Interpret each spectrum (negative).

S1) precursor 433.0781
mz=145.0295 int=9 (C9H5O2-), mz=151.0039 int=14, mz=183.0449 int=12 (C12H7O2-), mz=187.0401 int=18 (C11H7O3-), mz=211.0404 int=18 (C13H7O3-), mz=215.0354 int=12 (C12H7O4-), mz=227.0351 int=13 (C13H7O4-), mz=255.0302 int=43, mz=405.0833 int=16 (C19H17O10- loss of CO), mz=433.0783 int=100 (C20H17O11- precursor)
[M-H]- of C20H18O11; a weak lead is avicularin, O=c1c(OC2OC(CO)C(O)C2O)c(-c2ccc(O)c(O)c2)oc2cc(O)cc(O)c12 or something close to it. Confidence 0.55. Energy setting: 27.5.

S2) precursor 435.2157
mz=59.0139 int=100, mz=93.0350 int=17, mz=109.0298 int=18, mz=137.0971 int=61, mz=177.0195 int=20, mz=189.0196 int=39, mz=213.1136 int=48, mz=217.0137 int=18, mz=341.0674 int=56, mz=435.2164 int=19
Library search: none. No formula scored well. Fragments with one fitting formula: 137.0971 C9H13O-, 109.0298 C6H5O2-, 93.0350 C6H5O-, 59.0139 C2H3O2-. Commonly read as 93.0350 (phenolate), though other structures fit. Energy setting: 27.5.

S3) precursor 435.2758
mz=167.1078 int=100 (C10H15O2-)
Best ion formula, uncertain: C25H39O6-. Confidence 0.84. Energy setting: 27.5.

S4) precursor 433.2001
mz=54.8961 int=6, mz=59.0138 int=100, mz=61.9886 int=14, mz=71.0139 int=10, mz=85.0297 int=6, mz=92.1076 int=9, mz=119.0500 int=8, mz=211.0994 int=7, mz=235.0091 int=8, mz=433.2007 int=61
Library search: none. No formula scored well. Fragments with one fitting formula: 119.0500 C8H7O-, 85.0297 C4H5O2-, 71.0139 C3H3O2-, 59.0138 C2H3O2-. Energy setting: 27.5.

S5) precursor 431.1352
mz=55.0188 int=21 (C3H3O-), mz=71.0138 int=17 (C3H3O2-), mz=72.9931 int=25 (C2HO3-), mz=83.0139 int=36 (C4H3O2-), mz=85.0295 int=13 (C4H5O2-), mz=95.0502 int=21 (C6H7O-), mz=121.0295 int=100 (C7H5O2-), mz=127.0037 int=16 (C5H3O4-), mz=279.0876 int=24 (C14H15O6-), mz=309.0988 int=18 (C15H17O7-)
Likely formula C22H24O9 ([M-H]-, ion C22H23O9-). Confidence 0.79. Energy setting: 27.5.

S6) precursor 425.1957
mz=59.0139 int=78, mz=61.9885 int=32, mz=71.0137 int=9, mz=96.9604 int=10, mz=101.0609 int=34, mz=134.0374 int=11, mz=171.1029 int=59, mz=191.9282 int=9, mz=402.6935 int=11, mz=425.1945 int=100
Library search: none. Tentative formulas, best first: C17H33N2O8S- (74% of fragment height). Fragments with one fitting formula: 171.1029 C9H15O3-, 101.0609 C5H9O2-, 71.0137 C3H3O2-, 59.0139 C2H3O2-. Energy setting: 27.5.

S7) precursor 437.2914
mz=167.1078 int=100 (C10H15O2-)
Best ion formula, uncertain: C25H41O6-. Confidence 0.80. Energy setting: 27.5.

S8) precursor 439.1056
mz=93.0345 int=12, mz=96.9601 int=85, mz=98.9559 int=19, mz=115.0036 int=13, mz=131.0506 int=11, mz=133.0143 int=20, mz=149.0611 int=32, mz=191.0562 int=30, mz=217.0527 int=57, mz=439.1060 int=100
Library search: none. No formula scored well. Fragments with one fitting formula: 115.0036 C4H3O4-, 93.0345 C6H5O-. Energy setting: 27.5.

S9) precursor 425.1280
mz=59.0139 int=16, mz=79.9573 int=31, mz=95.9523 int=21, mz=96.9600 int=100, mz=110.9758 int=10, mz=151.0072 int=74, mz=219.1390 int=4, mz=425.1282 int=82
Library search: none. Tentative formulas, best first: C20H25O8S- (96% of fragment height). If right, neutral C20H26O8S, [M-H]-. Assuming C20H25O8S-: peaks explained: 219.1390 C14H19O2-, 151.0072 C4H7O4S-, 110.9758 CH3O4S-, 96.9600 HO4S-, 59.0139 C2H3O2-. Energy setting: 27.5.

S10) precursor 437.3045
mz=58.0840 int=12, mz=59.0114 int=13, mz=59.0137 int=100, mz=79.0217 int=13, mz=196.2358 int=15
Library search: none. Tentative formulas, best first: C29H41O3- (41% of fragment height); C22H46O6P- (41% of fragment height). Fragments with one fitting formula: 59.0137 C2H3O2-. Energy setting: 27.5.

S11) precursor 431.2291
mz=59.0138 int=100 (C2H3O2-), mz=71.0138 int=6 (C3H3O2-), mz=241.0144 int=25, mz=242.0222 int=10, mz=245.0092 int=8, mz=269.0452 int=6, mz=270.0172 int=19, mz=271.0245 int=12, mz=298.0122 int=8, mz=299.0192 int=8
Best ion formula, uncertain: C21H35O9-. This spectrum alone may not be enough to confirm it. Confidence 0.55. Energy setting: 27.5.

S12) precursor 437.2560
mz=59.0139 int=100 (C2H3O2-), mz=139.1131 int=5 (C9H15O-)
Best ion formula, uncertain: C25H33N4O3-. Confidence 0.77. Energy setting: 27.5.

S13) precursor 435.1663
mz=59.0138 int=69 (C2H3O2-), mz=93.0346 int=18 (C6H5O-), mz=108.0217 int=11 (C6H4O2-•), mz=109.0295 int=32 (C6H5O2-), mz=121.0295 int=26 (C7H5O2-), mz=122.0374 int=100 (C7H6O2-•), mz=137.0244 int=36 (C7H5O3-), mz=153.0194 int=48 (C7H5O4-), mz=154.0271 int=17 (C7H6O4-•), mz=273.1134 int=84 (C16H17O4-)
[M-H]- of C22H28O9; a weak lead is COc1cc(CCc2ccc(OC3OC(CO)C(O)C(O)C3O)c(OC)c2)ccc1O or something close to it. Likely class: Stilbenes. Confidence 0.50. Energy setting: 27.5.

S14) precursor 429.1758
mz=57.0345 int=5 (C3H5O-), mz=59.0137 int=50 (C2H3O2-), mz=96.9599 int=4, mz=129.0555 int=100 (C6H9O3-)
Best ion formula, uncertain: C20H29O10-. Confidence 0.64. Energy setting: 27.5.

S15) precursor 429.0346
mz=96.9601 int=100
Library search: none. Tentative formulas, best first: C13H17O14S- (82% of fragment height). Energy setting: 27.5.

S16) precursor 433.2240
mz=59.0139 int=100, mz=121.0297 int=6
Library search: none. Tentative formulas, best first: C24H33O7- (100% of fragment height). If right, neutral C24H34O7, [M-H]-. Assuming C24H33O7-: fragments: 121.0297 C7H5O2-, 59.0139 C2H3O2-. Energy setting: 27.5.

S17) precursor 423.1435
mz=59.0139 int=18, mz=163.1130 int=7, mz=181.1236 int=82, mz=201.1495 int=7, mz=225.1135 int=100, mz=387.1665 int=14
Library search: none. Tentative formulas, best first: C24H23O7- (86% of fragment height). Precursor loses HCl to 387.1665. Fragments with one fitting formula: 163.1130 C11H15O-, 59.0139 C2H3O2-. Energy setting: 27.5.

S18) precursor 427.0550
mz=96.9601 int=100 (HO4S-)
Likely formula C14H20O13S ([M-H]-, ion C14H19O13S-). Confidence 0.86. Energy setting: 27.5.

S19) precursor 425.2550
mz=59.0139 int=100 (C2H3O2-), mz=155.1078 int=11 (C9H15O2-)
Best ion formula, uncertain: C23H37O7-. Confidence 0.74. Energy setting: 27.5.

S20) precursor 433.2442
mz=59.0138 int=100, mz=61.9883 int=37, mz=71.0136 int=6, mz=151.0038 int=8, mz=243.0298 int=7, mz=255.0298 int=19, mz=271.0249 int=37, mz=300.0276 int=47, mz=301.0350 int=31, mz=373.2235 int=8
Best ion formula, uncertain: C21H37O9-. Much of the strong signal is not assigned to this ion. Energy setting: 27.5.

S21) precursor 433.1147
mz=59.0138 int=10 (C2H3O2-), mz=119.0502 int=59 (C8H7O-), mz=125.0244 int=23 (C6H5O3-), mz=151.0040 int=21, mz=165.0194 int=16 (C8H5O4-), mz=193.0144 int=35 (C9H5O5-), mz=271.0608 int=10 (C15H11O5-), mz=313.0722 int=100 (C17H13O6-), mz=343.0823 int=28 (C18H15O7- loss of C3H6O3), mz=433.1170 int=13 (C21H21O10- precursor)
[M-H]- of C21H22O10; probably 8-C-Glucosylnaringenin, O=C1CC(c2ccc(O)cc2)Oc2c1c(O)cc(O)c2C1OC(CO)C(O)C(O)C1O or a near isomer. Likely class: Flavonoids. Confidence 0.85. Energy setting: 27.5.
Chance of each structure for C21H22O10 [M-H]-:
Hemiphloin, O=C1CC(c2ccc(O)cc2)Oc2cc(O)c(C3OC(CO)C(O)C(O)C3O)c(O)c21, p=0.17
8-C-Glucosylnaringenin, O=C1CC(c2ccc(O)cc2)Oc2c1c(O)cc(O)c2C1OC(CO)C(O)C(O)C1O, p=0.13
none of these, p=0.70

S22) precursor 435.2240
mz=59.0138 int=100 (C2H3O2-), mz=71.0138 int=5 (C3H3O2-), mz=93.0346 int=8 (C6H5O-), mz=101.0243 int=6 (C4H5O3-), mz=109.0295 int=12 (C6H5O2-), mz=122.0373 int=4, mz=137.0244 int=12 (C7H5O3-), mz=153.0194 int=11 (C7H5O4-), mz=375.2025 int=14 (C18H31O8- loss of C2H4O2)
Best ion formula, uncertain: C20H35O10-. This spectrum alone may not be enough to confirm it. Confidence 0.62. Energy setting: 27.5.

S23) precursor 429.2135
mz=59.0139 int=100 (C2H3O2-), mz=71.0138 int=18 (C3H3O2-), mz=89.0244 int=22 (C3H5O3-), mz=101.0246 int=7 (C4H5O3-), mz=113.0245 int=5 (C5H5O3-), mz=119.0352 int=7 (C4H7O4-), mz=179.0565 int=5 (C6H11O6-)
Likely formula C21H34O9 ([M-H]-, ion C21H33O9-). Confidence 0.74. Energy setting: 27.5.

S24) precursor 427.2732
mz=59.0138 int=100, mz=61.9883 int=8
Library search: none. Tentative formulas, best first: C22H40N2O4P- (79% of fragment height). Fragments with one fitting formula: 59.0138 C2H3O2-. Energy setting: 27.5.

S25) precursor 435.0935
mz=59.0138 int=18 (C2H3O2-), mz=65.0033 int=19 (C4HO-), mz=107.0140 int=33, mz=125.0244 int=36 (C6H5O3-), mz=150.0323 int=33 (C8H6O3-•), mz=151.0038 int=100, mz=151.0402 int=29 (C8H7O3-), mz=169.0143 int=27 (C7H5O5-), mz=285.0406 int=55 (C15H9O6-), mz=435.0906 int=26 (C20H19O11- precursor)
[M-H]- of C20H20O11; a weak lead is Taxifolin 3-arabinoside, O=C1c2c(O)cc(O)cc2OC(c2ccc(O)c(O)c2)C1OC1OC(CO)C(O)C1O or something close to it. Confidence 0.52. Energy setting: 27.5.
Chance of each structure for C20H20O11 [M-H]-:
taxifolin 3-O-xylopyranoside, O=C1c2c(O)cc(O)cc2OC(c2ccc(O)c(O)c2)C1OC1OCC(O)C(O)C1O, p=0.13
Taxifolin 3-arabinoside, O=C1c2c(O)cc(O)cc2OC(c2ccc(O)c(O)c2)C1OC1OC(CO)C(O)C1O, p=0.10
none of these, p=0.77

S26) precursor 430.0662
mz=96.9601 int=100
Reads as inorganic or metal-containing ion. Confidence 0.80. Energy setting: 27.5.

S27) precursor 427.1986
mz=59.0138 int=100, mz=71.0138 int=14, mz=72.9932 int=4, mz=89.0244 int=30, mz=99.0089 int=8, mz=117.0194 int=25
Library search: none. Tentative formulas, best first: C21H31O9- (98% of fragment height). Fragments with one fitting formula: 117.0194 C4H5O4-, 99.0089 C4H3O3-, 89.0244 C3H5O3-, 71.0138 C3H3O2-, 59.0138 C2H3O2-. Commonly read as 89.0244 (lactate), though other structures fit. Energy setting: 27.5.

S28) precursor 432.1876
mz=59.0139 int=5 (C2H3O2-), mz=61.9883 int=100
Best ion formula, uncertain: C19H30NO10-. Confidence 0.78. Energy setting: 27.5.

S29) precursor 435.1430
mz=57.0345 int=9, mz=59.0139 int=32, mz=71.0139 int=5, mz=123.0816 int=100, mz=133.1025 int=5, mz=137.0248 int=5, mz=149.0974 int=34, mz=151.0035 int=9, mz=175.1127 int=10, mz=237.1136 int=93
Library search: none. Tentative formulas, best first: C18H28O10P- (93% of fragment height); C19H28ClO9- (93% of fragment height). If right, neutral C18H29O10P, [M-H]-. Assuming C18H28O10P-: peaks explained: 237.1136 C13H17O4-, 175.1127 C12H15O-, 149.0974 C10H13O-, 137.0248 C7H5O3-, 133.1025 C10H13-, 123.0816 C8H11O-, 71.0139 C3H3O2-, 59.0139 C2H3O2-, 57.0345 C3H5O-. Energy setting: 27.5.

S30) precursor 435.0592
mz=59.0139 int=6 (C2H3O2-), mz=96.9601 int=100 (HO4S-), mz=191.0563 int=18 (C7H11O6-)
Best ion formula, uncertain: C16H19O12S-. Confidence 0.66. Energy setting: 27.5.

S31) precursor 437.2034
mz=59.0139 int=100 (C2H3O2-), mz=71.0137 int=5 (C3H3O2-), mz=123.0818 int=7 (C8H11O-), mz=125.0247 int=6 (C6H5O3-), mz=237.1133 int=7 (C13H17O4-)
Likely formula C19H34O11 ([M-H]-, ion C19H33O11-). Likely class: Fatty Acyls. Confidence 0.82. Energy setting: 27.5.

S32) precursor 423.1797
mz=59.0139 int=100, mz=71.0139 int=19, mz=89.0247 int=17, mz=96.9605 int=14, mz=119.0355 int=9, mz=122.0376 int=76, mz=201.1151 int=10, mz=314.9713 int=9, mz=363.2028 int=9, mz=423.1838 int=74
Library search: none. Tentative formulas, best first: C18H32O9P- (56% of fragment height). Assuming C18H32O9P-: peaks explained: 119.0355 C4H7O4-, 89.0247 C3H5O3-, 71.0139 C3H3O2-, 59.0139 C2H3O2-. Energy setting: 27.5.

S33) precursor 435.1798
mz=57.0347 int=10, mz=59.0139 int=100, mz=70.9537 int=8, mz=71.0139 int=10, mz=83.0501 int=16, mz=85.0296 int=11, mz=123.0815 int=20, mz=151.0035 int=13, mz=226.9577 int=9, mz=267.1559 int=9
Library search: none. Tentative formulas, best first: C18H31N2O8S- (86% of fragment height). Fragments with one fitting formula: 123.0815 C8H11O-, 85.0296 C4H5O2-, 83.0501 C5H7O-, 71.0139 C3H3O2-, 59.0139 C2H3O2-, 57.0347 C3H5O-. Energy setting: 27.5.

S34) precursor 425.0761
mz=59.0139 int=18 (C2H3O2-), mz=71.0137 int=8 (C3H3O2-), mz=89.0244 int=7 (C3H5O3-), mz=96.9601 int=100 (HO4S-), mz=101.0244 int=5 (C4H5O3-), mz=327.1073 int=5, mz=365.1831 int=8
Best ion formula, uncertain: C15H21O12S-. Confidence 0.53. Energy setting: 27.5.

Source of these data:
Species named by the depositors: Illicium henryi
Acquired on: Q Exactive
Study: Reference metabolome of Illicium henryi, several tissues, redundant spectra removed
